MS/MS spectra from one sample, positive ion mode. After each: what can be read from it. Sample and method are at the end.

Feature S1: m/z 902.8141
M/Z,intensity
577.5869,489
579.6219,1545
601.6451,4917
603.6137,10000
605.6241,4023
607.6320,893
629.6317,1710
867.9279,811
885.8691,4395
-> Composition C57H108NO6+; not identified further. It comes off at 1711 s.

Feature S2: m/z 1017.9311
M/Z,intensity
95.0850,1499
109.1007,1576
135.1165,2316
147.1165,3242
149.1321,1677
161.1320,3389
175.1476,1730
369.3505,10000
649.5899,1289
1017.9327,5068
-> Small ions: 161.1320 C12H17+, 147.1165 C11H15+, 135.1165 C10H15+. It comes off at 1717 s.

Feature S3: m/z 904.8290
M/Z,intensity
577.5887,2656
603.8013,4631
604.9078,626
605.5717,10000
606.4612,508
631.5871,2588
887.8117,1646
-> Assigned ions: 631.5871 C38H79O6+, 577.5887 C39H77O2+. Best ion formula, uncertain: C57H110NO6+. It comes off at 1723 s.

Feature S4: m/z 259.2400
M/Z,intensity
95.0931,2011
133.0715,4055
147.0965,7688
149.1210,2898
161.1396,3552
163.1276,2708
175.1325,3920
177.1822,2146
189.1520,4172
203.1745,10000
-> Not annotated. It comes off at 1717 s.

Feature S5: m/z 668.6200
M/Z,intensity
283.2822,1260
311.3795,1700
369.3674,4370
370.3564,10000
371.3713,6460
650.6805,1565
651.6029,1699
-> Best ion formula, uncertain: C41H82NO5+. A better scan would help confirm this. Some main peaks are unassigned, so the spectrum may be mixed. It comes off at 1721 s.

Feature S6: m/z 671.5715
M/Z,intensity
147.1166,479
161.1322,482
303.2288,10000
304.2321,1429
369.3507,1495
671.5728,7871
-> Peaks explained: 369.3507 C27H45+, 303.2288 C18H32NaO2+, 161.1322 C12H17+. Tentatively the lipid CE 18:2 (C45H76O2, [M+Na]+). It comes off at 1711 s.

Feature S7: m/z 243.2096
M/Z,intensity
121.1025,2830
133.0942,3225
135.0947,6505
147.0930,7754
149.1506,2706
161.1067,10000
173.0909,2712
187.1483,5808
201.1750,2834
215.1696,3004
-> Neutral losses: C4H8 to 187.1483. Composition C18H27+; not identified further. A better scan would help confirm this. Some main peaks are unassigned, so the spectrum may be mixed. It comes off at 1715 s.

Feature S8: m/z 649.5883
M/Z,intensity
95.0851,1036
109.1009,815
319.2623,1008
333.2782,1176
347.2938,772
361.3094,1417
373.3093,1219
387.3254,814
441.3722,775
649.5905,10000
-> Assigned ions: 373.3093 C25H41O2+, 361.3094 C24H41O2+, 333.2782 C22H37O2+. Tentatively the lipid CE 18:2 (C45H76O2, [M+H]+). It comes off at 1719 s.

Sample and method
Source: Homo sapiens
Mass spectrometer: LTQ Velos ETD
Method: LC-MS/MS lipidomics, positive mode
Material: blood plasma
Dataset: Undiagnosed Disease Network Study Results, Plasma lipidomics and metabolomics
